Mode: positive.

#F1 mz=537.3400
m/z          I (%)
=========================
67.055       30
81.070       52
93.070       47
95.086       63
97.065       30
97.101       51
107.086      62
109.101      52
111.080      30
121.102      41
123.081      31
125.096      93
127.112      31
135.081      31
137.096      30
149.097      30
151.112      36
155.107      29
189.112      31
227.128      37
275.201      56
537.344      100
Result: Best ion formula, uncertain: C30H49O8+. A better scan would help confirm this. It comes off at 4.1 min.
Peak formulas, by exact mass: 67.055 C5H7+; 81.070 C6H9+; 93.070 C7H9+; 95.086 C7H11+; 97.065 C6H9O+; 97.101 C7H13+; 107.086 C8H11+; 109.101 C8H13+; 111.080 C7H11O+; 127.112 C8H15O+; 135.081 C9H11O+; 137.096 C9H13O+; 149.097 C10H13O+; 151.112 C10H15O+; 155.107 C9H15O2+; 189.112 C9H17O4+; 227.128 C12H19O4+; 275.201 C18H27O2+; 537.344 C30H49O8+ precursor

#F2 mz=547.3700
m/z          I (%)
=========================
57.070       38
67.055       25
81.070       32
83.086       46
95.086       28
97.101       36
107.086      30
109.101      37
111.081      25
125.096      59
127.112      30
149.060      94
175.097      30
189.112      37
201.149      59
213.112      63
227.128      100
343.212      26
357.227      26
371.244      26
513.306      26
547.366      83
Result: Fragments with one fitting formula: 109.101 C8H13+, 107.086 C8H11+, 97.101 C7H13+, 95.086 C7H11+, 83.086 C6H11+, 81.070 C6H9+, 67.055 C5H7+, 57.070 C4H9+. No confident formula. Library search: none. It comes off at 4.1 min.

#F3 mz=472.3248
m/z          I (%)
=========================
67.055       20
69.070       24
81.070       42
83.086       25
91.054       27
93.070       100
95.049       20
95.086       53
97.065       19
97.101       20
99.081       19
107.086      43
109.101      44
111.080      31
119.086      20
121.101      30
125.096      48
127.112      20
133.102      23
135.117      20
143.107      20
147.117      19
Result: Fragments with one fitting formula: 147.117 C11H15+, 135.117 C10H15+, 133.102 C10H13+, 119.086 C9H11+, 109.101 C8H13+, 107.086 C8H11+, 97.101 C7H13+, 95.086 C7H11+, 93.070 C7H9+, 91.054 C7H7+, 83.086 C6H11+, 81.070 C6H9+, 69.070 C5H9+, 67.055 C5H7+. Possible markers: 91.054 (benzyl or tropylium). Formula candidates: C25H46NO7+, score 0.22. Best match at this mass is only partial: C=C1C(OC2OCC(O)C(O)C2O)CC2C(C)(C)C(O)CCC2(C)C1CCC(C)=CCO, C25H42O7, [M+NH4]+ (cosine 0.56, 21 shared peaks). It comes off at 4.1 min.

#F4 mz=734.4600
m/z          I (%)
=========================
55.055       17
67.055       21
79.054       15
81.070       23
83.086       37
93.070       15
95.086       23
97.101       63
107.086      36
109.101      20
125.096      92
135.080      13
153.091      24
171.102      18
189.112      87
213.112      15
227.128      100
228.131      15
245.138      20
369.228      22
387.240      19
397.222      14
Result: Fragments with one fitting formula: 171.102 C9H15O3+, 109.101 C8H13+, 107.086 C8H11+, 97.101 C7H13+, 95.086 C7H11+, 93.070 C7H9+, 83.086 C6H11+, 81.070 C6H9+, 79.054 C6H7+, 67.055 C5H7+, 55.055 C4H7+. No confident formula. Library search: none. It comes off at 4.1 min.

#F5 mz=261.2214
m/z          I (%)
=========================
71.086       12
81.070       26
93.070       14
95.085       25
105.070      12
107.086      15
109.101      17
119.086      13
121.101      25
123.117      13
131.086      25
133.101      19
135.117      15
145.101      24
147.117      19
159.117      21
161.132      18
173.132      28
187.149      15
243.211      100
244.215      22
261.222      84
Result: Tentatively the lipid FA 18:3 (C18H30O2, [M+H-H2O]+). It comes off at 4.1 min.
Peak formulas, by exact mass: 71.086 C5H11+ (loss of C13H18O); 81.070 C6H9+ (loss of C12H20O); 93.070 C7H9+ (loss of C11H20O); 95.085 C7H11+ (loss of C11H18O); 105.070 C8H9+ (loss of C10H20O); 107.086 C8H11+ (loss of C10H18O); 109.101 C8H13+ (loss of C10H16O); 119.086 C9H11+ (loss of C9H18O); 123.117 C9H15+ (loss of C9H14O); 131.086 C10H11+ (loss of C8H18O); 133.101 C10H13+ (loss of C8H16O); 135.117 C10H15+ (loss of C8H14O); 145.101 C11H13+ (loss of C7H16O); 147.117 C11H15+ (loss of C7H14O); 159.117 C12H15+ (loss of C6H14O); 161.132 C12H17+ (loss of C6H12O); 173.132 C13H17+ (loss of C5H12O); 187.149 C14H19+ (loss of C4H10O); 243.211 C18H27+ (loss of H2O); 261.222 C18H29O+ precursor

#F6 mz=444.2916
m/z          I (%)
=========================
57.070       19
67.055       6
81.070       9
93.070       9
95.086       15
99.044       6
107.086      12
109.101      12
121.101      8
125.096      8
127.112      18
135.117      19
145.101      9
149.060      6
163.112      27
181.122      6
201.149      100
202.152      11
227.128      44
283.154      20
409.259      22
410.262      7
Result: Fragments with one fitting formula: 145.101 C11H13+, 135.117 C10H15+, 109.101 C8H13+, 107.086 C8H11+, 95.086 C7H11+, 93.070 C7H9+, 81.070 C6H9+, 67.055 C5H7+, 57.070 C4H9+. No confident formula. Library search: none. It comes off at 4.1 min.

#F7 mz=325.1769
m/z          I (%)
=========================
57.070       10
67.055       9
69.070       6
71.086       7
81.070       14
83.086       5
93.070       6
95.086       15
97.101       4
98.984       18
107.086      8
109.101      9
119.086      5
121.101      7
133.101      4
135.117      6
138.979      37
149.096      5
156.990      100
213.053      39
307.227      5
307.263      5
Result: Ion C14H30O6P+, likely [M+H]+ of C14H29O6P; structure open. It comes off at 4.1 min.
Peak formulas, by exact mass: 57.070 C4H9+; 67.055 C5H7+; 69.070 C5H9+; 71.086 C5H11+; 81.070 C6H9+; 83.086 C6H11+; 93.070 C7H9+; 95.086 C7H11+; 97.101 C7H13+; 98.984 H4O4P+; 107.086 C8H11+; 109.101 C8H13+; 119.086 C9H11+; 133.101 C10H13+ (loss of C4H17O6P); 135.117 C10H15+ (loss of C4H15O6P); 138.979 C2H4O5P+ (loss of C12H26O); 149.096 C10H13O+ (loss of C4H17O5P); 156.990 C2H6O6P+ (loss of C12H24); 213.053 C6H14O6P+ (loss of C8H16)

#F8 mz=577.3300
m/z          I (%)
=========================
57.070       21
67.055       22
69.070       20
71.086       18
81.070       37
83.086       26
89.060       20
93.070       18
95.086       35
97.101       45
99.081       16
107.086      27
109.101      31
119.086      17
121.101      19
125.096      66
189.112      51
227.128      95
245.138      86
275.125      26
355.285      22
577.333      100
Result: Fragments with one fitting formula: 119.086 C9H11+, 109.101 C8H13+, 107.086 C8H11+, 97.101 C7H13+, 95.086 C7H11+, 93.070 C7H9+, 89.060 C4H9O2+, 83.086 C6H11+, 81.070 C6H9+, 71.086 C5H11+, 69.070 C5H9+, 67.055 C5H7+, 57.070 C4H9+. Possible markers: 89.060 (polyethylene glycol unit). Formula candidates: C32H50O7P+, score 0.24. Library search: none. It comes off at 4.1 min.

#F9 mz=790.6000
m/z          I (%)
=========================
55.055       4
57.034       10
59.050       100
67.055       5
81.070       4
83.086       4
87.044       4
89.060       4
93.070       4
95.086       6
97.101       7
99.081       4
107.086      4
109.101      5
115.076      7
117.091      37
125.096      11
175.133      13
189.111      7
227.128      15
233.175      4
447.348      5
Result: Fragments with one fitting formula: 97.101 C7H13+, 95.086 C7H11+, 67.055 C5H7+, 59.050 C3H7O+, 57.034 C3H5O+. No confident formula. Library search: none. It comes off at 4.1 min.

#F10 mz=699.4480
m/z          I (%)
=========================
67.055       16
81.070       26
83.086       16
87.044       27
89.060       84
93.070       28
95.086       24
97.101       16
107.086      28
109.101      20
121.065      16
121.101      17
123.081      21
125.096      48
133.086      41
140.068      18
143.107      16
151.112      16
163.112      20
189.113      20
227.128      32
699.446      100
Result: Fragments with one fitting formula: 109.101 C8H13+, 107.086 C8H11+, 97.101 C7H13+, 95.086 C7H11+, 93.070 C7H9+, 89.060 C4H9O2+, 87.044 C4H7O2+, 83.086 C6H11+, 81.070 C6H9+, 67.055 C5H7+. Possible markers: 89.060 (polyethylene glycol unit). Formula candidates: C41H63O9+, score 0.15. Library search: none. It comes off at 4.1 min.

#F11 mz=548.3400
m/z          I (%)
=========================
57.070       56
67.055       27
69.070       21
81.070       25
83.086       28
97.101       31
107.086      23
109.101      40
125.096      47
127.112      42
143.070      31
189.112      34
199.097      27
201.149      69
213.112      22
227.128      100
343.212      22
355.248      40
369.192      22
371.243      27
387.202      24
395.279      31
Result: Best ion formula, uncertain: C27H50NO10+. It comes off at 4.1 min.
Peak formulas, by exact mass: 57.070 C4H9+; 67.055 C5H7+; 69.070 C5H9+; 81.070 C6H9+; 83.086 C6H11+; 97.101 C7H13+; 107.086 C8H11+; 109.101 C8H13+; 127.112 C8H15O+; 143.070 C7H11O3+; 189.112 C9H17O4+; 199.097 C10H15O4+; 201.149 C11H21O3+; 213.112 C11H17O4+; 227.128 C12H19O4+; 343.212 C18H31O6+; 355.248 C20H35O5+ (loss of C7H15NO5); 371.243 C20H35O6+ (loss of C7H15NO4); 387.202 C19H31O8+ (loss of C8H19NO2); 395.279 C23H39O5+ (loss of C4H11NO5)

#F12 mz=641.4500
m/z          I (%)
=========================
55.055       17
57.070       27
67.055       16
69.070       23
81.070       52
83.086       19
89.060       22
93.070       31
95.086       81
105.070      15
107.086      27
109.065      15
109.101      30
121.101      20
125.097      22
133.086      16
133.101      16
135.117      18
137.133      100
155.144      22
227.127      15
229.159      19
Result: Fragments with one fitting formula: 137.133 C10H17+, 135.117 C10H15+, 133.101 C10H13+, 109.101 C8H13+, 107.086 C8H11+, 105.070 C8H9+, 95.086 C7H11+, 93.070 C7H9+, 89.060 C4H9O2+, 83.086 C6H11+, 81.070 C6H9+, 69.070 C5H9+, 67.055 C5H7+, 57.070 C4H9+, 55.055 C4H7+. Possible markers: 89.060 (polyethylene glycol unit). Formula candidates: C32H65O12+, score 0.21. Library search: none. It comes off at 4.1 min.

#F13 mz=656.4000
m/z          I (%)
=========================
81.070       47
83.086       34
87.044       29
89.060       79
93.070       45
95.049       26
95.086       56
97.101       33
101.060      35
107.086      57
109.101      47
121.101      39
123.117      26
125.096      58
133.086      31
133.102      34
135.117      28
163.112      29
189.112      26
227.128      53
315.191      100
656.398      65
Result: Fragments with one fitting formula: 135.117 C10H15+, 133.102 C10H13+, 123.117 C9H15+, 109.101 C8H13+, 107.086 C8H11+, 97.101 C7H13+, 95.086 C7H11+, 93.070 C7H9+, 89.060 C4H9O2+, 87.044 C4H7O2+, 83.086 C6H11+, 81.070 C6H9+. Possible markers: 89.060 (polyethylene glycol unit). No confident formula. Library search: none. It comes off at 4.1 min.

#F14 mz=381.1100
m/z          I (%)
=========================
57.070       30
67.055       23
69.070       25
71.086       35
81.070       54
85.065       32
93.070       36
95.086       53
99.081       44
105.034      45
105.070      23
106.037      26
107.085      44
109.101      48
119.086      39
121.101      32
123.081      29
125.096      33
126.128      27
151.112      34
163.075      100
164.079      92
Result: Best ion formula, uncertain: C20H22KO5+. It comes off at 4.1 min.
Peak formulas, by exact mass: 57.070 C4H9+; 67.055 C5H7+; 69.070 C5H9+; 71.086 C5H11+; 81.070 C6H9+; 85.065 C5H9O+; 93.070 C7H9+; 95.086 C7H11+; 99.081 C6H11O+; 105.034 C7H5O+; 105.070 C8H9+; 107.085 C8H11+; 109.101 C8H13+; 119.086 C9H11+; 151.112 C10H15O+; 163.075 C10H11O2+

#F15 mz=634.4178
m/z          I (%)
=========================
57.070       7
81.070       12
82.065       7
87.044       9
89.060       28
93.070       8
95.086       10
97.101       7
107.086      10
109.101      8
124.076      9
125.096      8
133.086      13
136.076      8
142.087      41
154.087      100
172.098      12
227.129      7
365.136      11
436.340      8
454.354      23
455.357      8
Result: Mass differences fit C6H12O6 to 454.354. Fragments with one fitting formula: 172.098 C8H14NO3+, 109.101 C8H13+, 107.086 C8H11+, 97.101 C7H13+, 95.086 C7H11+, 93.070 C7H9+, 89.060 C4H9O2+, 87.044 C4H7O2+, 82.065 C5H8N+, 81.070 C6H9+, 57.070 C4H9+. Possible markers: 89.060 (polyethylene glycol unit). No confident formula. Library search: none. It comes off at 4.1 min.

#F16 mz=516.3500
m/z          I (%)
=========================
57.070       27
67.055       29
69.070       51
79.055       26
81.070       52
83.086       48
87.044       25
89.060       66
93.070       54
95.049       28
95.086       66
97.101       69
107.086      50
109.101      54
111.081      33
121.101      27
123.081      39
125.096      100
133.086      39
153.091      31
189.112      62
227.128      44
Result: Best ion formula, uncertain: C27H50NO8+. This ion alone may not settle the call. It comes off at 4.1 min.
Peak formulas, by exact mass: 57.070 C4H9+; 67.055 C5H7+; 69.070 C5H9+; 79.055 C6H7+; 81.070 C6H9+; 83.086 C6H11+; 87.044 C4H7O2+; 93.070 C7H9+; 95.049 C6H7O+; 95.086 C7H11+; 97.101 C7H13+; 107.086 C8H11+; 109.101 C8H13+; 111.081 C7H11O+; 153.091 C9H13O2+; 189.112 C9H17O4+; 227.128 C12H19O4+

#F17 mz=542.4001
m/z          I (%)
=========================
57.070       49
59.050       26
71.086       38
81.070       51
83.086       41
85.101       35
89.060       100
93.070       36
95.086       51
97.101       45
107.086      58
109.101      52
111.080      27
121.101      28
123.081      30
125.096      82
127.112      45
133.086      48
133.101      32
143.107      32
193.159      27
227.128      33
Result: Fragments with one fitting formula: 133.101 C10H13+, 109.101 C8H13+, 107.086 C8H11+, 97.101 C7H13+, 95.086 C7H11+, 93.070 C7H9+, 89.060 C4H9O2+, 85.101 C6H13+, 83.086 C6H11+, 81.070 C6H9+, 71.086 C5H11+, 59.050 C3H7O+, 57.070 C4H9+. Possible markers: 89.060 (polyethylene glycol unit). No confident formula. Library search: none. It comes off at 4.1 min.

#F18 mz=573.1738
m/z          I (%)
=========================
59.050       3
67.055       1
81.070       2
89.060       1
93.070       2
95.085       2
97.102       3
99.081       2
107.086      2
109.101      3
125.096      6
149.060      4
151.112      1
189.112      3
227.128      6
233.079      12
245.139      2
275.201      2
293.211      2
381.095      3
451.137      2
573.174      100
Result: Ion C30H30NaO10+, likely [M+Na]+ of C30H30O10; structure open. A better scan would help confirm this. It comes off at 4.2 min.
Ranked candidates for C30H30O10 [M+Na]+: O=C(OCCOCCOC(=O)c1ccccc1C(=O)OCCOCCOC(=O)c1ccccc1)c1ccccc1 (in silico) (0.16); not listed (0.84)
Peak formulas, by exact mass: 59.050 C3H7O+; 67.055 C5H7+; 81.070 C6H9+; 89.060 C4H9O2+; 93.070 C7H9+; 95.085 C7H11+; 97.102 C7H13+; 99.081 C6H11O+; 107.086 C8H11+; 109.101 C8H13+; 149.060 C9H9O2+; 151.112 C10H15O+; 189.112 C9H17O4+; 227.128 C12H19O4+; 233.079 C11H14NaO4+; 245.139 C12H21O5+; 381.095 C19H18NaO7+ (loss of C11H12O3); 573.174 C30H30NaO10+ precursor

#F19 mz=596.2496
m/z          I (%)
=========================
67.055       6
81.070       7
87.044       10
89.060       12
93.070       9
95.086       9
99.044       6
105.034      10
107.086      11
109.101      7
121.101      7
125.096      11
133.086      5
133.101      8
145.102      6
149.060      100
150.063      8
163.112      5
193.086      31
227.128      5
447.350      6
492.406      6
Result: Fragments with one fitting formula: 145.102 C11H13+, 133.101 C10H13+, 109.101 C8H13+, 107.086 C8H11+, 95.086 C7H11+, 93.070 C7H9+, 89.060 C4H9O2+, 87.044 C4H7O2+, 81.070 C6H9+, 67.055 C5H7+. Formula candidates: C32H38NO10+, score 0.13. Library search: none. It comes off at 4.2 min.

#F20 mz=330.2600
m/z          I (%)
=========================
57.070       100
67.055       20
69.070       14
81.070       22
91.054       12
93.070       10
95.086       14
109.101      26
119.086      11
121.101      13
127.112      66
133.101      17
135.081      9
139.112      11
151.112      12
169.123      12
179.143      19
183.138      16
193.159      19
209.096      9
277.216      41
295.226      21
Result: Best ion formula, uncertain: C16H37NNaO4+. This ion alone may not settle the call. It comes off at 4.2 min.
Peak formulas, by exact mass: 57.070 C4H9+; 67.055 C5H7+; 69.070 C5H9+; 81.070 C6H9+; 91.054 C7H7+; 93.070 C7H9+; 95.086 C7H11+; 109.101 C8H13+; 119.086 C9H11+; 127.112 C8H15O+; 133.101 C10H13+ (loss of C6H24NNaO4); 139.112 C9H15O+ (loss of C7H22NNaO3); 151.112 C10H15O+ (loss of C6H22NNaO3); 169.123 C10H17O2+ (loss of C6H20NNaO2); 179.143 C12H19O+ (loss of C4H18NNaO3); 193.159 C13H21O+ (loss of C3H16NNaO3)

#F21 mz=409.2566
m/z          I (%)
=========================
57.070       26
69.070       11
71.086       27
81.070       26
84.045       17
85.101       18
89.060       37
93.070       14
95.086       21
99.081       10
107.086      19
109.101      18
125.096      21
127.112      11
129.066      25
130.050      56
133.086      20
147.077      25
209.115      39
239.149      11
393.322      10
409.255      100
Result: The ion is C21H38NaO6+. This ion alone may not settle the call. It comes off at 4.2 min.
Peak formulas, by exact mass: 57.070 C4H9+; 69.070 C5H9+; 71.086 C5H11+; 81.070 C6H9+; 85.101 C6H13+; 93.070 C7H9+; 95.086 C7H11+; 99.081 C6H11O+; 107.086 C8H11+; 109.101 C8H13+; 127.112 C8H15O+; 209.115 C10H18NaO3+; 239.149 C10H23O6+ (loss of C11H15Na); 409.255 C21H38NaO6+ precursor

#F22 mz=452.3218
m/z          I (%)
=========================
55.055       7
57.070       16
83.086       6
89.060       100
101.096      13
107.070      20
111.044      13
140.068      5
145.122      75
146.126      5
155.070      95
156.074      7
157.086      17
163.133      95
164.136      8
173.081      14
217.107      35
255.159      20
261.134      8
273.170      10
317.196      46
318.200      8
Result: [M+NH4]+ of C22H42O8, probably Bis[2-(2-butoxyethoxy)ethyl] hexandioate, CCCCOCCOCCOC(=O)CCCCC(=O)OCCOCCOCCCC. It comes off at 4.2 min.
Ranked candidates for C22H42O8 [M+NH4]+: Bis[2-(2-butoxyethoxy)ethyl] hexandioate, CCCCOCCOCCOC(=O)CCCCC(=O)OCCOCCOCCCC (0.70); bis[2-(2-butoxyethoxy)ethyl] 2-propylpropanedioate, CCCCOCCOCCOC(=O)C(CCC)C(=O)OCCOCCOCCCC (0.03); not listed (0.27)
Peak formulas, by exact mass: 55.055 C4H7+; 57.070 C4H9+ (piece *CCCC); 83.086 C6H11+; 89.060 C4H9O2+; 101.096 C6H13O+ (piece *CCOCCCC); 107.070 C4H11O3+; 111.044 C6H7O2+; 145.122 C8H17O2+ (piece *CCOCCOCCCC); 155.070 C8H11O3+; 157.086 C8H13O3+; 163.133 C8H19O3+ (piece *OCCOCCOCCCC); 173.081 C8H13O4+; 217.107 C10H17O5+

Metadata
Organism or sample type: Homo sapiens
Acquired on: Q Exactive
Study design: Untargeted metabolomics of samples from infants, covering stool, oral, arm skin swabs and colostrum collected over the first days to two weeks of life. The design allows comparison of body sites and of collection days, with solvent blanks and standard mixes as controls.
Material: arm skin swab
Extract: ethanol-water (9:1)
Time: day 4
Method: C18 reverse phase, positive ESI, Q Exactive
Keywords: SEED, untargeted metabolomics, fecal
